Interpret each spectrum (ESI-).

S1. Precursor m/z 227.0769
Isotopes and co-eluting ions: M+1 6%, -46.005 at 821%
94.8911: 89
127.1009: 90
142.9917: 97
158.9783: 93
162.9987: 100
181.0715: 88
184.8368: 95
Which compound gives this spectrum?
Tentative composition C7H15O8-. Much of the strong signal is not assigned to this ion. Retention 6.2 min. Energy setting: 30.

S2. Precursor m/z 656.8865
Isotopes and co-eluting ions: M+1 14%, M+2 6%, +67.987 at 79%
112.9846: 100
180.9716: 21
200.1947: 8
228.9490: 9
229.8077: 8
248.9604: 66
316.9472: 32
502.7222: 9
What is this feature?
Likely inorganic or metal-containing ion. Estimated probability 0.80. Retention 6.2 min. Energy setting: 30.

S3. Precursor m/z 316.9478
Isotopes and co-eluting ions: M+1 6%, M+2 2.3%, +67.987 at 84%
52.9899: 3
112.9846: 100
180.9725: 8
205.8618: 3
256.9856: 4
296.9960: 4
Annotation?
Likely inorganic or metal-containing ion. Estimated probability 0.80. Retention 6.3 min. Energy setting: 30.

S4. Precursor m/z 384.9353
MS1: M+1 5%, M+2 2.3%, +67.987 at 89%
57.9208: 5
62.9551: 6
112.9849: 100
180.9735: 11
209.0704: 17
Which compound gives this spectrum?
Likely inorganic or metal-containing ion. Estimated probability 0.65. Retention 6.3 min. Energy setting: 30.

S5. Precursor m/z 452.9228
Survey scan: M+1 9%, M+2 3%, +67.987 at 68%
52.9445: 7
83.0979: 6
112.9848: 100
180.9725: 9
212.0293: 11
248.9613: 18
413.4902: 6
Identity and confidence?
Likely inorganic or metal-containing ion. Estimated probability 0.80. Retention 6.3 min. Energy setting: 30.

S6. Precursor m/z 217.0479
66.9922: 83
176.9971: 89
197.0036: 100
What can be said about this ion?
The ion is C6H14ClO6-. Another ion of the same compound would help confirm this. Retention 6.3 min. Energy setting: 30.

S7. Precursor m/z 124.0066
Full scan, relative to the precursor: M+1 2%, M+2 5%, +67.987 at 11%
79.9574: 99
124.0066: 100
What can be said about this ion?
Likely inorganic or metal-containing ion. Estimated probability 0.80. Retention 6.3 min. Energy setting: 30.

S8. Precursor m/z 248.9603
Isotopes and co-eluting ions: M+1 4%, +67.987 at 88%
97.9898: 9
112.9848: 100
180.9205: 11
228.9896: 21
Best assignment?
Likely inorganic or metal-containing ion. Estimated probability 0.65. Retention 6.3 min. Energy setting: 30.

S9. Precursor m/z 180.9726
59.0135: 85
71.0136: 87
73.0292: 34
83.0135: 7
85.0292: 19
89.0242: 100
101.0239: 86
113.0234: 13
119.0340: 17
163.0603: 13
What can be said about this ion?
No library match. Formula candidates: C4H6O4PS- (67% of fragment height). The spectrum may be mixed. Retention 6.3 min. Energy setting: 30.

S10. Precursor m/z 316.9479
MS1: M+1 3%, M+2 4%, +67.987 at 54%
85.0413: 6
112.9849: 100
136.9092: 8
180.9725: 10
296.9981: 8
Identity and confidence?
Likely inorganic or metal-containing ion. Estimated probability 0.65. Retention 6.3 min. Energy setting: 30.

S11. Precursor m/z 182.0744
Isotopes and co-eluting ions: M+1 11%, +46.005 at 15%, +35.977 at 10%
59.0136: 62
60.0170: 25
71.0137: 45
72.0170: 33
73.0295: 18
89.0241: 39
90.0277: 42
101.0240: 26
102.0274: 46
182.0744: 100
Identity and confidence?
The ion is C6H13O6-. What was isolated is the M+1 isotope of that ion. Retention 6.3 min. Energy setting: 30.

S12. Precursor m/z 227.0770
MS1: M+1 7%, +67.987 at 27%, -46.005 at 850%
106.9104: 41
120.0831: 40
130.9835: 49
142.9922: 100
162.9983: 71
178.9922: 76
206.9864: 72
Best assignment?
The ion is C7H15O8-. A better scan would help confirm this. Much of the strong signal is not assigned to this ion. Retention 6.4 min. Energy setting: 30.

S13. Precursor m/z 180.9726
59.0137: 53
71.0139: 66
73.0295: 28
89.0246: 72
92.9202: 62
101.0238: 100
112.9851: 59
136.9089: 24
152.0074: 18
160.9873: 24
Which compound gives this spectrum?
Likely inorganic or metal-containing ion. A better scan would help confirm this. Estimated probability 0.78. The spectrum may be mixed. Retention 6.5 min. Energy setting: 30.

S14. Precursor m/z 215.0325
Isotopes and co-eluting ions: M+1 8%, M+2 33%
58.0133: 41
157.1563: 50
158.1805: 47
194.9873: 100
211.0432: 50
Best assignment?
Tentative composition C5H12O7P-. Retention 6.5 min. Energy setting: 30.

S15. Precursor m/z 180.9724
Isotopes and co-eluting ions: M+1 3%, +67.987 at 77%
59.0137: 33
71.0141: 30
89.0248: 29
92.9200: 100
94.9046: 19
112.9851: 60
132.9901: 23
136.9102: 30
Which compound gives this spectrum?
Likely inorganic or metal-containing ion. Estimated probability 0.80. Retention 6.5 min. Energy setting: 30.

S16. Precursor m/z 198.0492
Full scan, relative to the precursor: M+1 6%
88.0404: 100 C3H6NO2-
130.0614: 22 C4H8N3O2-
Annotation?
Likely formula C4H9N3O2 ([M-H+HCOONa]-, ion C5H9N3NaO4-). Another ion of the same compound would help confirm this. Estimated probability 0.89. Retention 7.0 min. Energy setting: 30.

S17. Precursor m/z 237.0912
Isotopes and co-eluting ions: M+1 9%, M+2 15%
79.9575: 12
89.8745: 1
106.9800: 2 C2H3O3S-
152.9958: 1 C2H5N2O4S-
200.8963: 1
207.0812: 1 C7H15N2O3S-
216.9890: 3
237.0912: 100 precursor
Annotation?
Likely 4-(2-Hydroxyethyl)-1-piperazineethanesulfonic acid, O=S(=O)(O)CCN1CCN(CCO)CC1 (C8H18N2O4S, [M-H]-). Likely class: Diazinanes. A better scan would help confirm this. Estimated probability 0.90. Retention 7.0 min. Energy setting: 30.
Possible structures for C8H18N2O4S [M-H]- (probability): 4-(2-Hydroxyethyl)-1-piperazineethanesulfonic acid, O=S(=O)(O)CCN1CCN(CCO)CC1 (0.90); something else (0.10)

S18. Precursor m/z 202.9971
75.0051: 100 C3HF2-
95.0115: 41 C3H2F3-
97.9473: 14
116.9952: 51
118.9937: 36 C4HF2O2-
139.0007: 45 C4H2F3O2-
173.0923: 22
182.9876: 67
202.9947: 64 precursor
What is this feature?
Likely formula C5H4F4O4 ([M-H]-, ion C5H3F4O4-). Estimated probability 0.88. Retention 7.0 min. Energy setting: 30.
Possible structures for C5H4F4O4 [M-H]- (probability): 2,2,4,4-tetrafluoropentanedioic acid, O=C(O)C(F)(F)CC(F)(F)C(=O)O (0.38); 2,2,3,3-tetrafluoropentanedioic acid, O=C(O)CC(F)(F)C(F)(F)C(=O)O (0.29); 2,2,3,4-tetrafluoropentanedioic acid, O=C(O)C(F)C(F)C(F)(F)C(=O)O (0.07); something else (0.26)

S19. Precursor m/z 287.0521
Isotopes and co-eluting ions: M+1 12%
111.0191: 100 C4H3N2O2-
154.0238: 5
182.9866: 6
200.8955: 4
203.8638: 4
266.9867: 8
Which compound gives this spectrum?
Likely formula C10H12N2O8 ([M-H]-, ion C10H11N2O8-). Estimated probability 0.84. Retention 7.1 min. Energy setting: 30.
Possible structures for C10H12N2O8 [M-H]- (probability): Orotidine, O=C(O)c1cc(=O)[nH]c(=O)n1C1OC(CO)C(O)C1O (0.19); something else (0.81)

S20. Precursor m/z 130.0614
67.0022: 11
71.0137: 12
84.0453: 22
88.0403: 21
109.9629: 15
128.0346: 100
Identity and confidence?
The ion is C4H8N3O2-. A better scan would help confirm this. The spectrum may be mixed. Retention 7.1 min. Energy setting: 30.

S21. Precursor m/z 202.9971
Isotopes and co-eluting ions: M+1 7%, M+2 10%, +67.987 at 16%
60.9086: 16
69.0636: 18
75.0050: 100 C3HF2-
116.9953: 55
118.9943: 24
139.0007: 22 C4H2F3O2-
154.9926: 20
182.9876: 60
202.9952: 49 precursor
Which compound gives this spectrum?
Likely formula C5H4F4O4 ([M-H]-, ion C5H3F4O4-). Estimated probability 0.87. Retention 7.1 min. Energy setting: 30.
Possible structures for C5H4F4O4 [M-H]- (probability): 2,2,4,4-tetrafluoropentanedioic acid, O=C(O)C(F)(F)CC(F)(F)C(=O)O (0.38); 2,2,3,3-tetrafluoropentanedioic acid, O=C(O)CC(F)(F)C(F)(F)C(=O)O (0.29); 2,2,3,4-tetrafluoropentanedioic acid, O=C(O)C(F)C(F)C(F)(F)C(=O)O (0.07); something else (0.26)

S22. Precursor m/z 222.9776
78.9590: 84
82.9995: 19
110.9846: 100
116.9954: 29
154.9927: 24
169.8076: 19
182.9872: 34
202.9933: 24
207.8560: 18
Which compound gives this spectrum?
Likely inorganic or metal-containing ion. Estimated probability 0.80. Retention 7.1 min. Energy setting: 30.

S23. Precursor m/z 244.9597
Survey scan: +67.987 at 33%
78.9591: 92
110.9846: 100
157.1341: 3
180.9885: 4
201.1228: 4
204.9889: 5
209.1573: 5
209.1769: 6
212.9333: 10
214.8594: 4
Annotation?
Likely inorganic or metal-containing ion. Estimated probability 0.80. Retention 7.1 min. Energy setting: 30.

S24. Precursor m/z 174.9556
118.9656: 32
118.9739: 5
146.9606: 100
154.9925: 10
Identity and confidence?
Likely inorganic or metal-containing ion. Estimated probability 0.80. Retention 7.2 min. Energy setting: 30.

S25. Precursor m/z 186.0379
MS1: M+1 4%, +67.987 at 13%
72.0091: 29 C2H2NO2-
74.0248: 28 C2H4NO2-
118.0502: 100 C4H8NO3-
Annotation?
Likely formula C4H9NO3 ([M-H+HCOONa]-, ion C5H9NNaO5-). Another ion of the same compound would help confirm this. Estimated probability 0.84. Retention 7.2 min. Energy setting: 30.

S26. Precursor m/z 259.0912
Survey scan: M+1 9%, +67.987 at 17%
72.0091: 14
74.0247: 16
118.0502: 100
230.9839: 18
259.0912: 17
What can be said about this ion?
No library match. Formula candidates: C10H15N2O6- (61% of fragment height). Retention 7.3 min. Energy setting: 30.

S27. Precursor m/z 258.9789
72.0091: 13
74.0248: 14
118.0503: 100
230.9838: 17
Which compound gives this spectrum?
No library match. Formula candidates: C4H8N2O7PS- (78% of fragment height). The spectrum may be mixed. Retention 7.3 min. Energy setting: 30.

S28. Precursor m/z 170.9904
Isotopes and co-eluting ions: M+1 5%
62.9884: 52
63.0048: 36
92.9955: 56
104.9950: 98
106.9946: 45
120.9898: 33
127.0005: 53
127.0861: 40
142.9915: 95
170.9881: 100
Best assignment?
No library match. No confident formula. Losses from the precursor: CO2 to 127.0005. Retention 7.3 min. Energy setting: 30.

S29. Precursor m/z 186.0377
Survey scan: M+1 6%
72.0092: 21 C2H2NO2-
74.0248: 27 C2H4NO2-
116.9953: 4
118.0503: 100 C4H8NO3-
Identity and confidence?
Likely formula C4H9NO3 ([M-H+HCOONa]-, ion C5H9NNaO5-). Another ion of the same compound would help confirm this. Estimated probability 0.80. Retention 7.3 min. Energy setting: 30.

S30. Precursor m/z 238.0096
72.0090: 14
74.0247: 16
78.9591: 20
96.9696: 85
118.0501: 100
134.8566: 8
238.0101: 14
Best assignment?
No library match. Formula candidates: C6H9NO7P- (92% of fragment height). Retention 7.4 min. Energy setting: 30.

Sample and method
Instrument: Thermo Q Exactive HF hybrid Orbitrap
Study design: HEK293T cells transfected with GFP or SCCPDH-Myc were treated with DMSO or the CF corrector VX-445 to probe the off-target SCCPDH. Untargeted metabolomics tests whether SCCPDH overexpression alters amino acid metabolism and whether VX-445 gives opposite changes.
Sample: run type: pooled QC; chromatography: HILIC; XBridge BEH Amide (100 x 2.1mm,2.5um); material: HEK cells
Study: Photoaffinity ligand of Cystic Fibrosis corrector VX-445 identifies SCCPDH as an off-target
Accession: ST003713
